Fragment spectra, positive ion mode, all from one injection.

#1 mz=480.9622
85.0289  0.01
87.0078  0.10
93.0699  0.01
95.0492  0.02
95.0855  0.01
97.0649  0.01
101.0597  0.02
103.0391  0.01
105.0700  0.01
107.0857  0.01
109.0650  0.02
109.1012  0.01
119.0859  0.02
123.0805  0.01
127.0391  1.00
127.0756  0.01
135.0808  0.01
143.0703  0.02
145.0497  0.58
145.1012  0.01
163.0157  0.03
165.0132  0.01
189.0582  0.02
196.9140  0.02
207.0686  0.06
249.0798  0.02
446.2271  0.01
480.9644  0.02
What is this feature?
Small ions: 145.0497 C6H9O4+, 127.0391 C6H7O3+, 87.0078 C3H3O3+. It comes off at 468 s.

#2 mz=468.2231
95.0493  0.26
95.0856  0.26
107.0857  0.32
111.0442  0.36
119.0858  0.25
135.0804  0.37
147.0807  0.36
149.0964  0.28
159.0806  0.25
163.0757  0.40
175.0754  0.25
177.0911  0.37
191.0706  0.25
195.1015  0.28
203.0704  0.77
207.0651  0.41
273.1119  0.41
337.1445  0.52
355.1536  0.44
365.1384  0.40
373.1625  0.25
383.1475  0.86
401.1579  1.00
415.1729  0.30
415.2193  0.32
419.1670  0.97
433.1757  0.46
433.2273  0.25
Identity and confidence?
Ion formula C23H34NO9+; adduct and structure open. It comes off at 471 s.
Annotated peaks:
  415.2193 = C20H33NO8+•
  365.1384 = C22H21O5+ loss of CH13NO4
  355.1536 = C21H23O5+ loss of C2H11NO4
  337.1445 = C21H21O4+ loss of C2H13NO5
  273.1119 = C16H17O4+ loss of C7H17NO5
  207.0651 = C11H11O4+
  203.0704 = C12H11O3+
  195.1015 = C11H15O3+
  191.0706 = C11H11O3+
  177.0911 = C11H13O2+
  175.0754 = C11H11O2+
  163.0757 = C10H11O2+
  159.0806 = C11H11O+
  149.0964 = C10H13O+
  147.0807 = C10H11O+
  135.0804 = C9H11O+
  119.0858 = C9H11+
  111.0442 = C6H7O2+
  107.0857 = C8H11+
  95.0856 = C7H11+
  95.0493 = C6H7O+

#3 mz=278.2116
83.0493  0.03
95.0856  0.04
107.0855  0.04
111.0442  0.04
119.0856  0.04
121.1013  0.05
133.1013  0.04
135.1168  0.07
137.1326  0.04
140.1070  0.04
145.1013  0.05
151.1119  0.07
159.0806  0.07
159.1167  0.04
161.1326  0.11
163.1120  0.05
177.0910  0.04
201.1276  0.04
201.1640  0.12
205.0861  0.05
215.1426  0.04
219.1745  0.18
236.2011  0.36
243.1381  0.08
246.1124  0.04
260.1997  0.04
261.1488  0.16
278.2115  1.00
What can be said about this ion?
Ion C17H28NO2+, likely [M+H]+ of C17H27NO2; structure open. It comes off at 474 s.
Annotated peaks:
  278.2115 = precursor
  236.2011 = C15H26NO+ loss of C2H2O
  219.1745 = C15H23O+ loss of C2H5NO
  215.1426 = C15H19O+ loss of C2H9NO
  201.1640 = C15H21+ loss of C2H7NO2
  201.1276 = C14H17O+ loss of C3H11NO
  177.0910 = C11H13O2+ loss of C6H15N
  163.1120 = C11H15O+ loss of C6H13NO
  161.1326 = C12H17+ loss of C5H11NO2
  159.1167 = C12H15+ loss of C5H13NO2
  151.1119 = C10H15O+ loss of C7H13NO
  140.1070 = C8H14NO+ loss of C9H14O
  137.1326 = C10H17+ loss of C7H11NO2
  135.1168 = C10H15+ loss of C7H13NO2
  121.1013 = C9H13+ loss of C8H15NO2
  119.0856 = C9H11+ loss of C8H17NO2
  111.0442 = C6H7O2+ loss of C11H21N
  107.0855 = C8H11+ loss of C9H17NO2
  95.0856 = C7H11+ loss of C10H17NO2
  83.0493 = C5H7O+ loss of C12H21NO

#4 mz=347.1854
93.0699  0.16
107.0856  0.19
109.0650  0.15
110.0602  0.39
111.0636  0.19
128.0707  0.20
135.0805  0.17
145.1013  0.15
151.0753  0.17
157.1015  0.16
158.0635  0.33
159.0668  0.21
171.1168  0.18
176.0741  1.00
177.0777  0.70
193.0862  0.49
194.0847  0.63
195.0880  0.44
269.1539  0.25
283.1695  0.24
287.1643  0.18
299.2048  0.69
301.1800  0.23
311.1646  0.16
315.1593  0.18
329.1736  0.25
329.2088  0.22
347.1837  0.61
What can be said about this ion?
Ion formula probably C20H27O5+. It comes off at 479 s.
Annotated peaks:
  347.1837 = precursor
  315.1593 = C19H23O4+ loss of CH4O
  311.1646 = C20H23O3+ loss of 2 H2O
  301.1800 = C19H25O3+ loss of CH2O2
  287.1643 = C18H23O3+ loss of C2H4O2
  283.1695 = C19H23O2+ loss of CH2O2 + H2O
  269.1539 = C18H21O2+ loss of C2H6O3
  193.0862 = C11H13O3+ loss of C9H14O2
  171.1168 = C13H15+ loss of C7H12O5
  157.1015 = C12H13+ loss of C8H14O5
  151.0753 = C9H11O2+ loss of C11H16O3
  135.0805 = C9H11O+
  109.0650 = C7H9O+
  107.0856 = C8H11+
  93.0699 = C7H9+

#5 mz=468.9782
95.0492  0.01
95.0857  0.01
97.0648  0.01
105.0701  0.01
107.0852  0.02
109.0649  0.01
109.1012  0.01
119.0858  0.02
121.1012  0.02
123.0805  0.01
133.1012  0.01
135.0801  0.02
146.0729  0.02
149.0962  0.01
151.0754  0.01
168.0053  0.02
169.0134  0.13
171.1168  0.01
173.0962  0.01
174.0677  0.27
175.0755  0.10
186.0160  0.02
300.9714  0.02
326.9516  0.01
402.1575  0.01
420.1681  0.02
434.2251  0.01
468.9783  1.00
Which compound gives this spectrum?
Small ions: 123.0805 C8H11O+, 121.1012 C9H13+, 119.0858 C9H11+, 107.0852 C8H11+. It comes off at 480 s.

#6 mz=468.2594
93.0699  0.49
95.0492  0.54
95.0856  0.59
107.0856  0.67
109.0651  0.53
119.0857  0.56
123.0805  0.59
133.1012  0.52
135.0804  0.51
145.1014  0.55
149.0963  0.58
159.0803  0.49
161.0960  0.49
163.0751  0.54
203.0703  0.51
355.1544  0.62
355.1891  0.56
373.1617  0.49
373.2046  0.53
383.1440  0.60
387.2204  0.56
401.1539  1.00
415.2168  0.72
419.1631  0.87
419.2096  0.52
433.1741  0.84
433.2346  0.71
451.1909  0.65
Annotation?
Ion C24H38NO8+, likely [M+NH4]+ of C24H34O8; structure open. It comes off at 481 s.
Annotated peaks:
  355.1544 = C21H23O5+ loss of C3H15NO3
  203.0703 = C12H11O3+
  163.0751 = C10H11O2+
  161.0960 = C11H13O+
  159.0803 = C11H11O+
  149.0963 = C10H13O+
  135.0804 = C9H11O+
  123.0805 = C8H11O+
  119.0857 = C9H11+
  109.0651 = C7H9O+
  107.0856 = C8H11+
  95.0856 = C7H11+
  95.0492 = C6H7O+
  93.0699 = C7H9+

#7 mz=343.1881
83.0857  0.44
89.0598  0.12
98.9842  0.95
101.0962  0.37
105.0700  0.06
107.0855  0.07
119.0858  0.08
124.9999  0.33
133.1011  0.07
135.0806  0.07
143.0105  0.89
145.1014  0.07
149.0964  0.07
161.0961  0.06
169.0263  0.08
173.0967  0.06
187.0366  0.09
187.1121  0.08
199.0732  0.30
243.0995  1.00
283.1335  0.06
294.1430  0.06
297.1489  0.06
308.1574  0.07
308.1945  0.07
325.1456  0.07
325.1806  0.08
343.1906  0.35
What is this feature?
Tentatively bis(2-butoxyethyl) 2-hydroxyethyl phosphate, CCCCOCCOP(=O)(OCCO)OCCOCCCC (C14H31O7P, [M+H]+). Class: Organic phosphoric acids and derivatives. It comes off at 483 s.
Chance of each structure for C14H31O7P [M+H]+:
  bis(2-butoxyethyl) 2-hydroxyethyl phosphate, CCCCOCCOP(=O)(OCCO)OCCOCCCC, p=60%
  CCCCOCCOCCOP(=O)(O)OCCOCCCC (in silico), p=5%
  something else, p=35%
Annotated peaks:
  343.1906 = precursor
  243.0995 = C8H20O6P+ loss of C6H12O
  199.0732 = C6H16O5P+ loss of C8H16O2
  187.1121 = C13H15O+ loss of CH17O6P
  187.0366 = C4H12O6P+ loss of C10H20O
  173.0967 = C12H13O+ loss of C2H19O6P
  169.0263 = C4H10O5P+ loss of C10H22O2
  161.0961 = C11H13O+ loss of C3H19O6P
  149.0964 = C10H13O+ loss of C4H19O6P
  143.0105 = C2H8O5P+
  135.0806 = C9H11O+
  124.9999 = C2H6O4P+
  119.0858 = C9H11+
  107.0855 = C8H11+
  105.0700 = C8H9+
  101.0962 = C6H13O+
  98.9842 = H4O4P+
  89.0598 = C4H9O2+
  83.0857 = C6H11+

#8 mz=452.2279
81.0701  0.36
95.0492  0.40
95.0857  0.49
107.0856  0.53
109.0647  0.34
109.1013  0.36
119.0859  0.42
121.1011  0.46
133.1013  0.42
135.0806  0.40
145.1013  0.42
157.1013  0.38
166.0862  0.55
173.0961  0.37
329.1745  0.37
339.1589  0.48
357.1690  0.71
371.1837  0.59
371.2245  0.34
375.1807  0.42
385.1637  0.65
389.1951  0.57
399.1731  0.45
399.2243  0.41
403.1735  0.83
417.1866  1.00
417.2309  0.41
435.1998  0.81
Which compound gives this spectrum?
Ion formula C23H34NO8+; adduct and structure open. It comes off at 486 s.
Annotated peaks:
  375.1807 = C21H27O6+ loss of C2H7NO2
  357.1690 = C21H25O5+ loss of C2H9NO3
  339.1589 = C21H23O4+ loss of C2H11NO4
  329.1745 = C20H25O4+ loss of C3H9NO4
  173.0961 = C12H13O+
  166.0862 = C9H12NO2+
  157.1013 = C12H13+
  135.0806 = C9H11O+
  121.1011 = C9H13+
  119.0859 = C9H11+
  109.1013 = C8H13+
  109.0647 = C7H9O+
  107.0856 = C8H11+
  95.0857 = C7H11+
  95.0492 = C6H7O+
  81.0701 = C6H9+

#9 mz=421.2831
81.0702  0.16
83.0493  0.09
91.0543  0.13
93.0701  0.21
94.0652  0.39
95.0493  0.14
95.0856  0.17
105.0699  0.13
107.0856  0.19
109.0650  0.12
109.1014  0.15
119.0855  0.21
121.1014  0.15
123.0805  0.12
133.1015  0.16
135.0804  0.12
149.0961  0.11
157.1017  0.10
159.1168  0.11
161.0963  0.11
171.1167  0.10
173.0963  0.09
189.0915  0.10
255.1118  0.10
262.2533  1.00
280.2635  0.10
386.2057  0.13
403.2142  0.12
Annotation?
Ion formula probably C20H42N2O5P+. A better scan would help confirm this. It comes off at 490 s.
Annotated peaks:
  280.2635 = C18H34NO+ loss of C2H8NO4P
  262.2533 = C18H32N+ loss of C2H10NO5P
  189.0915 = C12H13O2+
  173.0963 = C12H13O+
  171.1167 = C13H15+
  161.0963 = C11H13O+
  159.1168 = C12H15+
  157.1017 = C12H13+
  149.0961 = C10H13O+
  135.0804 = C9H11O+
  123.0805 = C8H11O+
  121.1014 = C9H13+
  119.0855 = C9H11+
  109.1014 = C8H13+
  109.0650 = C7H9O+
  107.0856 = C8H11+
  105.0699 = C8H9+
  95.0856 = C7H11+
  95.0493 = C6H7O+
  94.0652 = C6H8N+
  93.0701 = C7H9+
  91.0543 = C7H7+
  83.0493 = C5H7O+
  81.0702 = C6H9+

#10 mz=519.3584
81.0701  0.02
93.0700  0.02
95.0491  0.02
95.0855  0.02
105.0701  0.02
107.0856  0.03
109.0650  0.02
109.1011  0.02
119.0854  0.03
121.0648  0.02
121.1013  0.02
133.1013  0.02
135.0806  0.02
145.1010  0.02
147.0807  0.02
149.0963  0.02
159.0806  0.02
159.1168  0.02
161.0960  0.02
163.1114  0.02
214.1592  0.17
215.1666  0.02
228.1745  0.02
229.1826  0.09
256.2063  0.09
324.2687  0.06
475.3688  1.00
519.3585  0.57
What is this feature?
Ion C33H47N2O3+, likely [M+H]+ of C33H46N2O3; structure open. It comes off at 492 s.
Annotated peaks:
  519.3585 = precursor
  475.3688 = C32H47N2O+ loss of CO2
  324.2687 = C23H34N+ loss of C10H13NO3
  256.2063 = C18H26N+
  214.1592 = C15H20N+

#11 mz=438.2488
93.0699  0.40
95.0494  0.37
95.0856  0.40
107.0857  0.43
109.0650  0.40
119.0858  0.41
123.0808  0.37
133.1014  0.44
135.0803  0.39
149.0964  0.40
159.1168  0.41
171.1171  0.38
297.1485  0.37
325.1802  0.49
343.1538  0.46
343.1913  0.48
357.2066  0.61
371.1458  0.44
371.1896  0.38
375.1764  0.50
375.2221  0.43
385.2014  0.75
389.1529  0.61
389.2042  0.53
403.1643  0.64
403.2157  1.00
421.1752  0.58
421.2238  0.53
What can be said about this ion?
Ion C23H36NO7+, likely [M+NH4]+ of C23H32O7; structure open. It comes off at 495 s.
Annotated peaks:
  421.2238 = C23H33O7+ loss of NH3
  385.2014 = C23H29O5+ loss of 2 H2O + NH3
  357.2066 = C22H29O4+ loss of CH7NO3
  343.1913 = C21H27O4+ loss of C2H9NO3
  343.1538 = C20H23O5+ loss of C3H13NO2
  325.1802 = C21H25O3+ loss of C2H11NO4
  171.1171 = C13H15+
  159.1168 = C12H15+
  149.0964 = C10H13O+
  135.0803 = C9H11O+
  123.0808 = C8H11O+
  119.0858 = C9H11+
  109.0650 = C7H9O+
  107.0857 = C8H11+
  95.0856 = C7H11+
  95.0494 = C6H7O+
  93.0699 = C7H9+

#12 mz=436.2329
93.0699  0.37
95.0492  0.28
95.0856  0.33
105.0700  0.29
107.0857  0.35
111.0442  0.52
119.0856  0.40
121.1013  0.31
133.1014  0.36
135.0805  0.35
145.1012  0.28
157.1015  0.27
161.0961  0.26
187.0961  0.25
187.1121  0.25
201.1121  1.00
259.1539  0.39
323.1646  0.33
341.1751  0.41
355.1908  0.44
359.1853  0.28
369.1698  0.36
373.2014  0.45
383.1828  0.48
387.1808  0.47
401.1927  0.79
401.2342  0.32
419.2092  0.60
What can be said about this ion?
Ion C23H34NO7+, likely [M+NH4]+ of C23H30O7; structure open. It comes off at 496 s.
Annotated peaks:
  387.1808 = C22H27O6+ loss of CH7NO
  373.2014 = C22H29O5+ loss of CH5NO2
  369.1698 = C22H25O5+ loss of CH9NO2
  359.1853 = C21H27O5+ loss of C2H7NO2
  355.1908 = C22H27O4+ loss of CH7NO3
  341.1751 = C21H25O4+ loss of C2H9NO3
  323.1646 = C21H23O3+ loss of C2H11NO4
  259.1539 = C13H23O5+ loss of C10H11NO2
  201.1121 = C10H17O4+
  187.1121 = C13H15O+
  187.0961 = C9H15O4+
  161.0961 = C11H13O+
  157.1015 = C12H13+
  135.0805 = C9H11O+
  121.1013 = C9H13+
  119.0856 = C9H11+
  111.0442 = C6H7O2+
  107.0857 = C8H11+
  105.0700 = C8H9+
  95.0856 = C7H11+
  95.0492 = C6H7O+
  93.0699 = C7H9+

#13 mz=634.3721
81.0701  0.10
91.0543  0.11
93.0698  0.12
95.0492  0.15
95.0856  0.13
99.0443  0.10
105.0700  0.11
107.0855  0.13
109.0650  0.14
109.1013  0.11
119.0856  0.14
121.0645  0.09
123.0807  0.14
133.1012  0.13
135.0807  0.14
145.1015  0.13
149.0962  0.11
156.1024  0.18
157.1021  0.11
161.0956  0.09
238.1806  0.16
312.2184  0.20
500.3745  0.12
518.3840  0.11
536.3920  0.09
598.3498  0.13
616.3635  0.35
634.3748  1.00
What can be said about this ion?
Small ions: 156.1024 C8H14NO2+, 149.0962 C10H13O+, 135.0807 C9H11O+, 123.0807 C8H11O+, 121.0645 C8H9O+, 119.0856 C9H11+, 109.1013 C8H13+, 109.0650 C7H9O+, 107.0855 C8H11+, 105.0700 C8H9+, 99.0443 C5H7O2+, 95.0856 C7H11+, 95.0492 C6H7O+, 93.0698 C7H9+, 91.0543 C7H7+, 81.0701 C6H9+. It comes off at 499 s.

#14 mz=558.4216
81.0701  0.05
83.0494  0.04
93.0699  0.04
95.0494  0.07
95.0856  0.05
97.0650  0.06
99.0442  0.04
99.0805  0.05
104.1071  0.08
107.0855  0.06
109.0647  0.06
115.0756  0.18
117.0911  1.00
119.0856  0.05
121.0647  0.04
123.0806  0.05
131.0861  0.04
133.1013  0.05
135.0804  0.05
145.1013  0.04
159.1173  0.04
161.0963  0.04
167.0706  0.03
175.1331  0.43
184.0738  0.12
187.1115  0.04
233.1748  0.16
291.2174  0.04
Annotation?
Tentatively PPG (9), CC(O)COC(C)COC(C)COC(C)COC(C)COC(C)COC(C)COC(C)COC(C)CO (C27H56O10, [M+NH4]+). Class: Organooxygen compounds. It comes off at 499 s.
Chance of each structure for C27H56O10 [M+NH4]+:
  PPG (9), CC(O)COC(C)COC(C)COC(C)COC(C)COC(C)COC(C)COC(C)COC(C)CO, p=61%
  something else, p=39%
Annotated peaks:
  233.1748 = C12H25O4+
  184.0738 = C9H12O4+•
  175.1331 = C9H19O3+
  161.0963 = C11H13O+
  135.0804 = C9H11O+
  123.0806 = C8H11O+
  119.0856 = C9H11+
  117.0911 = C6H13O2+
  115.0756 = C6H11O2+
  109.0647 = C7H9O+
  107.0855 = C8H11+
  99.0805 = C6H11O+
  97.0650 = C6H9O+
  95.0856 = C7H11+
  95.0494 = C6H7O+
  93.0699 = C7H9+
  81.0701 = C6H9+

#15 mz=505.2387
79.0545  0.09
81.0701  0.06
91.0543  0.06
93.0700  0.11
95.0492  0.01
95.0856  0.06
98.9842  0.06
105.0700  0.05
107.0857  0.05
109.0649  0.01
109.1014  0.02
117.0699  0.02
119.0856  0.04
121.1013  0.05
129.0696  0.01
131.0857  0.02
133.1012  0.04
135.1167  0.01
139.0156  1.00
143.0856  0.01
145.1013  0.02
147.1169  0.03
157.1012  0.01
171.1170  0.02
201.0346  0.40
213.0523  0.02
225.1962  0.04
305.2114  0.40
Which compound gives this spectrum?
Small ions: 121.1013 C9H13+, 95.0856 C7H11+, 93.0700 C7H9+, 91.0543 C7H7+, 81.0701 C6H9+, 79.0545 C6H7+. It comes off at 504 s.

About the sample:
Source given for the study: Ocean Environmental Samples
Mass spectrometer: Q Exactive
Method: Q Exactive
Project: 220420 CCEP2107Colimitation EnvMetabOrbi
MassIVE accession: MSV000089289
